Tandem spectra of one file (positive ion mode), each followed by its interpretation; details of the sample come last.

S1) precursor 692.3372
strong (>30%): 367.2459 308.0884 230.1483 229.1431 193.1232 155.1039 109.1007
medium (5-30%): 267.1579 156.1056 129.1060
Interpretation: Small ions: 109.1007 C8H13+. RT = 349 s

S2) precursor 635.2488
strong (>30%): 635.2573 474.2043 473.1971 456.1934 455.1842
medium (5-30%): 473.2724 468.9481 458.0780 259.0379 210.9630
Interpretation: Losses from the precursor: C6H10O5 to 473.1971, C6H12O6 to 455.1842. RT = 496 s

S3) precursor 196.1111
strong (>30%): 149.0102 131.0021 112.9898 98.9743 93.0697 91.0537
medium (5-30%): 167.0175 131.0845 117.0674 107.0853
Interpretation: Small ions: 107.0853 C8H11+, 93.0697 C7H9+, 91.0537 C7H7+. RT = 580 s

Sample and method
Organism: Mus musculus
MS platform: maXis
Study design: Control mouse dataset with aqueous (A) and organic (B) extraction fractions of numbered samples, plus chow, stool, control and QC samples. Runs are triplicate injections of each sample.
Preparation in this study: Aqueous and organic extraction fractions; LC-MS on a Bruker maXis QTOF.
Extract: aqueous
Title: Mouse dataset
Tags: Mouse
